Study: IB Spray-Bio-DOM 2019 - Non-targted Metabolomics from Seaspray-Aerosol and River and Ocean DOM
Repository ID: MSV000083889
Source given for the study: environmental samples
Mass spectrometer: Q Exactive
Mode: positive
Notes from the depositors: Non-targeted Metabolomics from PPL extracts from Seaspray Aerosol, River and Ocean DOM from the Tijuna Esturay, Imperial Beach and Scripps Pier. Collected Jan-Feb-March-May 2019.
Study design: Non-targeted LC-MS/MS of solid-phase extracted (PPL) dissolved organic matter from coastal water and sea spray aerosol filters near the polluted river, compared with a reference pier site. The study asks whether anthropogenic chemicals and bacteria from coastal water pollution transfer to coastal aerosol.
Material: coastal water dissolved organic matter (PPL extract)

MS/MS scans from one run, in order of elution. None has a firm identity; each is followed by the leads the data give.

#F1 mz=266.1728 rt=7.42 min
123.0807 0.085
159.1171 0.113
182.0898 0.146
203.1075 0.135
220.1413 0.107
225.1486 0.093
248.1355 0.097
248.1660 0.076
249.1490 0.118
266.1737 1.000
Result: Composition C13H25NNaO3+; not identified further. Another ion of the same compound would help confirm this.
Peak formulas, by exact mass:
m/z 159.1171 C12H15+
m/z 225.1486 C13H21O3+
m/z 266.1737 precursor

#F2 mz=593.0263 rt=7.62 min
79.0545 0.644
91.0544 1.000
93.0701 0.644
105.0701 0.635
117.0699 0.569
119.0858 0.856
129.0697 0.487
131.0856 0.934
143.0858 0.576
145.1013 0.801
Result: Tentative formulas, best first: C20H17O21+ 0.89. Under C20H17O21+: main product ions: 143.0858 C11H11+, 131.0856 C10H11+, 129.0697 C10H9+, 119.0858 C9H11+, 117.0699 C9H9+, 105.0701 C8H9+, 93.0701 C7H9+, 91.0544 C7H7+, 79.0545 C6H7+.

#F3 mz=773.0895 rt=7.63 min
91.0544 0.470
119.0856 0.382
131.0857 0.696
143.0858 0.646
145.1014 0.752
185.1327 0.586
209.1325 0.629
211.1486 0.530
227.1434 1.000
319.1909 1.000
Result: Fragments with one fitting formula: 145.1014 C11H13+, 143.0858 C11H11+, 131.0857 C10H11+, 119.0856 C9H11+, 91.0544 C7H7+.

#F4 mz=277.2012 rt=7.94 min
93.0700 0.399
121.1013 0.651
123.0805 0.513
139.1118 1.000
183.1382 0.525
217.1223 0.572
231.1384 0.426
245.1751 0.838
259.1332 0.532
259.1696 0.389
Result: Tentative composition C14H29O5+. Another ion of the same compound would help confirm this.
Peak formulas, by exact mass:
m/z 93.0700 C7H9+
m/z 139.1118 C9H15O+
m/z 183.1382 C11H19O2+
m/z 245.1751 C13H25O4+

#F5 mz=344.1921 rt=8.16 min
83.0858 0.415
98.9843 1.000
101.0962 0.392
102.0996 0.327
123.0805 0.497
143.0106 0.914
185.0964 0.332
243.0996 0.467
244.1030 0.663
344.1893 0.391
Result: Tentatively bis(2-butoxyethyl) 2-hydroxyethyl phosphate, CCCCOCCOP(=O)(OCCO)OCCOCCCC (C14H31O7P, [M+H]+). Likely class: Organic phosphoric acids and derivatives. The selected precursor is its M+1 isotope peak.

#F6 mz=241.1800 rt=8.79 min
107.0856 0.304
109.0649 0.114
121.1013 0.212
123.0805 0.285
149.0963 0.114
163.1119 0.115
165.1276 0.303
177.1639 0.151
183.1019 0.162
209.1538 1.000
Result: Composition C14H25O3+; not identified further. This scan alone may not settle the call.
Peak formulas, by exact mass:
m/z 107.0856 C8H11+
m/z 109.0649 C7H9O+
m/z 163.1119 C11H15O+
m/z 165.1276 C11H17O+
m/z 177.1639 C13H21+
m/z 183.1019 C10H15O3+
m/z 209.1538 C13H21O2+

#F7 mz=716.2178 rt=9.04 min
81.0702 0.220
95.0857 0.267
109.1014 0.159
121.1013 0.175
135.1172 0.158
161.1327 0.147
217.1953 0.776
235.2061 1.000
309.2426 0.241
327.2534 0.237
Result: Tentative formulas, best first: C34H38NO16+ 0.20. Fragments with one fitting formula: 161.1327 C12H17+, 135.1172 C10H15+, 109.1014 C8H13+, 95.0857 C7H11+, 81.0702 C6H9+.

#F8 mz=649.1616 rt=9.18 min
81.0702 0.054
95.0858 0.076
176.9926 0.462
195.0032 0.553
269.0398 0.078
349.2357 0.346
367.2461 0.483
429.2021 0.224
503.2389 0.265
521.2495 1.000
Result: Fragments with one fitting formula: 95.0858 C7H11+, 81.0702 C6H9+.

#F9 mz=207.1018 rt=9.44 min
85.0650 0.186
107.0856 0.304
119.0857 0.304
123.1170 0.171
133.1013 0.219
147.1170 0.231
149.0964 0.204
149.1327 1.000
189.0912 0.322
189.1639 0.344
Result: Composition C12H15O3+; not identified further.
Peak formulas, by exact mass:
m/z 85.0650 C5H9O+
m/z 107.0856 C8H11+
m/z 119.0857 C9H11+
m/z 123.1170 C9H15+
m/z 133.1013 C10H13+
m/z 149.0964 C10H13O+
m/z 189.0912 C12H13O2+

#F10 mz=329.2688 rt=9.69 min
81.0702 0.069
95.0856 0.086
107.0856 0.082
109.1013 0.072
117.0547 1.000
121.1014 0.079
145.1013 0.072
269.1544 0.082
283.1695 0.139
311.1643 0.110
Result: Tentative composition C19H37O4+.
Peak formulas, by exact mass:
m/z 81.0702 C6H9+
m/z 95.0856 C7H11+
m/z 107.0856 C8H11+
m/z 109.1013 C8H13+
m/z 117.0547 C5H9O3+
m/z 145.1013 C11H13+

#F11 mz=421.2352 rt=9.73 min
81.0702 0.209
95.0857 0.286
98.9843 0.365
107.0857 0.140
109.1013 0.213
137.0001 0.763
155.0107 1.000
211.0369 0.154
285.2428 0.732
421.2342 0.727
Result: Tentatively the lipid LPG 14:0 (C20H41O9P, [M+H-2H2O]+).
Peak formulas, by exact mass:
m/z 81.0702 C6H9+
m/z 95.0857 C7H11+
m/z 98.9843 H4O4P+
m/z 107.0857 C8H11+
m/z 109.1013 C8H13+
m/z 137.0001 C3H6O4P+
m/z 155.0107 C3H8O5P+
m/z 211.0369 C6H12O6P+
m/z 285.2428 C17H33O3+
m/z 421.2342 precursor

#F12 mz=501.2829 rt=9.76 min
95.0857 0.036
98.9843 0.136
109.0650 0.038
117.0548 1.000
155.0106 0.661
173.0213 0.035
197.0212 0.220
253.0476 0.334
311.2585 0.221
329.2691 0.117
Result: Tentatively the lipid LPG 16:0;O (C22H45O10P, [M+H]+).
Peak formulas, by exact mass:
m/z 98.9843 H4O4P+
m/z 117.0548 C5H9O3+
m/z 155.0106 C3H8O5P+
m/z 197.0212 C5H10O6P+
m/z 253.0476 C8H14O7P+
m/z 311.2585 C19H35O3+
m/z 329.2691 C19H37O4+

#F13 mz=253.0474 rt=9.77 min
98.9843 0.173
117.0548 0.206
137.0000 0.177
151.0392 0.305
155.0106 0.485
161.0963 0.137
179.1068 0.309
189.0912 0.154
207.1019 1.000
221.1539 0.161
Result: Fragments with one fitting formula: 117.0548 C5H9O3+.

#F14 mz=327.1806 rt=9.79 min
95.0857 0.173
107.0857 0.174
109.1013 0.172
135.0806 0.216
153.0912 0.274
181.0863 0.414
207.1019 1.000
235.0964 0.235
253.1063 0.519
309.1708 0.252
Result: Ion C17H27O6+, likely [M+H]+ of C17H26O6; structure open.
Peak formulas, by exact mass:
m/z 95.0857 C7H11+
m/z 107.0857 C8H11+
m/z 109.1013 C8H13+
m/z 135.0806 C9H11O+
m/z 153.0912 C9H13O2+
m/z 181.0863 C10H13O3+
m/z 207.1019 C12H15O3+
m/z 309.1708 C17H25O5+

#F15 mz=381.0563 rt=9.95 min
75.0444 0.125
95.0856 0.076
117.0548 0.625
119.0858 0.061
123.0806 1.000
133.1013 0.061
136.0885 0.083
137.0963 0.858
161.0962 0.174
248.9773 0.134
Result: Tentative formulas, best first: C15H18BrN4O3+ 0.14. Fragments with one fitting formula: 137.0963 C9H13O+, 133.1013 C10H13+, 119.0858 C9H11+, 117.0548 C5H9O3+, 95.0856 C7H11+, 75.0444 C3H7O2+.

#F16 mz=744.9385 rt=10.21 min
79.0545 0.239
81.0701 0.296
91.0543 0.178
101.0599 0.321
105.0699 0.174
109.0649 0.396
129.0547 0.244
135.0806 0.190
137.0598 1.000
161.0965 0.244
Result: Fragments with one fitting formula: 137.0598 C8H9O2+, 135.0806 C9H11O+, 129.0547 C6H9O3+, 109.0649 C7H9O+, 105.0699 C8H9+, 101.0599 C5H9O2+, 91.0543 C7H7+, 81.0701 C6H9+, 79.0545 C6H7+.

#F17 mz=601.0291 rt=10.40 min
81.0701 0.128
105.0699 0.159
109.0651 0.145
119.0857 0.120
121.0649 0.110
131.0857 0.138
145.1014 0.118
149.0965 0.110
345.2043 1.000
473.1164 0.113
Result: Fragments with one fitting formula: 149.0965 C10H13O+, 145.1014 C11H13+, 131.0857 C10H11+, 121.0649 C8H9O+, 119.0857 C9H11+, 109.0651 C7H9O+, 105.0699 C8H9+, 81.0701 C6H9+.

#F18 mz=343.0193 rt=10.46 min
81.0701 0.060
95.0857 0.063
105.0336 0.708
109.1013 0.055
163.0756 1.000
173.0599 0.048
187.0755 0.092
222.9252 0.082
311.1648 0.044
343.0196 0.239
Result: Tentative formulas, best first: C11H13NaO9P+ 0.23. Fragments with one fitting formula: 109.1013 C8H13+, 95.0857 C7H11+, 81.0701 C6H9+.

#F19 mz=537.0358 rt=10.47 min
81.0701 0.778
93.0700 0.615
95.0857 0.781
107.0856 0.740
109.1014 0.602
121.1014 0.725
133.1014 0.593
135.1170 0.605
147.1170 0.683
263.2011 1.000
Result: Fragments with one fitting formula: 147.1170 C11H15+, 135.1170 C10H15+, 133.1014 C10H13+, 109.1014 C8H13+, 107.0856 C8H11+, 95.0857 C7H11+, 93.0700 C7H9+, 81.0701 C6H9+.

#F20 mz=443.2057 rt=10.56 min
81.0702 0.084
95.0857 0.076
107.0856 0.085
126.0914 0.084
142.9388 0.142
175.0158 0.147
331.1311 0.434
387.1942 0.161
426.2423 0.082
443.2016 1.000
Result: Fragments with one fitting formula: 126.0914 C7H12NO+, 107.0856 C8H11+, 95.0857 C7H11+, 81.0702 C6H9+.

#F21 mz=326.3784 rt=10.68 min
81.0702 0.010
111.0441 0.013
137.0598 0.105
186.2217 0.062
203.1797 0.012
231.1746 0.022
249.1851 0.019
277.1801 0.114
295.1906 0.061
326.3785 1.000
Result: Tentative composition C22H48N+. The call may need more than this one scan.

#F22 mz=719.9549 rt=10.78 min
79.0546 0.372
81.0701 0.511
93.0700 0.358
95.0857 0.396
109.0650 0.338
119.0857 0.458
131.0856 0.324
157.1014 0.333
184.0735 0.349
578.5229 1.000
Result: Fragments with one fitting formula: 157.1014 C12H13+, 131.0856 C10H11+, 119.0857 C9H11+, 109.0650 C7H9O+, 95.0857 C7H11+, 93.0700 C7H9+, 81.0701 C6H9+, 79.0546 C6H7+.

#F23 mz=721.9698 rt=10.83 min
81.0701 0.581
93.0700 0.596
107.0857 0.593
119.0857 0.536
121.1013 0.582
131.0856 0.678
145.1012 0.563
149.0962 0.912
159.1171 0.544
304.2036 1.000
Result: Fragments with one fitting formula: 159.1171 C12H15+, 149.0962 C10H13O+, 145.1012 C11H13+, 131.0856 C10H11+, 119.0857 C9H11+, 107.0857 C8H11+, 93.0700 C7H9+, 81.0701 C6H9+.

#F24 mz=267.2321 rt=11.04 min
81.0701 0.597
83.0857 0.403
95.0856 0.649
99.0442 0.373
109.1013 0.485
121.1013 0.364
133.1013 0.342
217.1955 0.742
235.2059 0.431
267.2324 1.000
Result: Tentatively the lipid FA 16:1;O methyl ester (C17H32O3, [M+H-H2O]+).
Peak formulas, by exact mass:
m/z 81.0701 C6H9+
m/z 83.0857 C6H11+
m/z 95.0856 C7H11+
m/z 99.0442 C5H7O2+
m/z 109.1013 C8H13+
m/z 133.1013 C10H13+
m/z 217.1955 C16H25+
m/z 235.2059 C16H27O+
m/z 267.2324 precursor

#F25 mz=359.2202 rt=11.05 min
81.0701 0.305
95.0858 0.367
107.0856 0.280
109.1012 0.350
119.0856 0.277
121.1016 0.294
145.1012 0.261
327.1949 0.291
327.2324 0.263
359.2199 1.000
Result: Ion C20H32NaO4+, likely [M+Na]+ of C20H32O4; structure open. Another ion of the same compound would help confirm this.
Peak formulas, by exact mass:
m/z 81.0701 C6H9+
m/z 95.0858 C7H11+
m/z 107.0856 C8H11+
m/z 109.1012 C8H13+
m/z 119.0856 C9H11+
m/z 145.1012 C11H13+
m/z 359.2199 precursor

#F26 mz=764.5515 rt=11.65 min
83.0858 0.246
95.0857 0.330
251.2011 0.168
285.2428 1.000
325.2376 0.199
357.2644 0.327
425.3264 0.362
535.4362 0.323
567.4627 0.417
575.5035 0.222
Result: Fragments with one fitting formula: 95.0857 C7H11+, 83.0858 C6H11+.

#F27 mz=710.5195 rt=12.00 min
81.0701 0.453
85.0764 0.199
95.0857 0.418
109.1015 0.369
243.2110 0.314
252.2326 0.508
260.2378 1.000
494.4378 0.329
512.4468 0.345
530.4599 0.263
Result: Tentatively the lipid HexCer 34:4;O3 (C40H71NO9, [M+H]+).
Peak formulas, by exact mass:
m/z 81.0701 C6H9+
m/z 95.0857 C7H11+
m/z 109.1015 C8H13+
m/z 243.2110 C18H27+
m/z 252.2326 C16H30NO+
m/z 260.2378 C18H30N+
m/z 512.4468 C34H58NO2+

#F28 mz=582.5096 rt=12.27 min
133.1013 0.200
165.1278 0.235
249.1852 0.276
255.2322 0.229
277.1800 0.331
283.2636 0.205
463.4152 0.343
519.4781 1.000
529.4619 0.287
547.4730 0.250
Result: Ion C35H68NO5+, likely [M+NH4]+ of C35H64O5; structure open.
Peak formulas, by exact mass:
m/z 133.1013 C10H13+
m/z 165.1278 C11H17O+
m/z 249.1852 C16H25O2+
m/z 255.2322 C16H31O2+
m/z 277.1800 C17H25O3+
m/z 283.2636 C18H35O2+
m/z 463.4152 C30H55O3+
m/z 519.4781 C34H63O3+
m/z 529.4619 C35H61O3+
m/z 547.4730 C35H63O4+

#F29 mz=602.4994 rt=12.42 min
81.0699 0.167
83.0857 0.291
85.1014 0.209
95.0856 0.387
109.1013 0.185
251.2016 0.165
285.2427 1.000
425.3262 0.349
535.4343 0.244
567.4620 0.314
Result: Tentative composition C34H68NO7+.
Peak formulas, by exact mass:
m/z 81.0699 C6H9+
m/z 83.0857 C6H11+
m/z 85.1014 C6H13+
m/z 95.0856 C7H11+
m/z 109.1013 C8H13+
m/z 251.2016 C16H27O2+
m/z 285.2427 C17H33O3+
m/z 567.4620 C34H63O6+
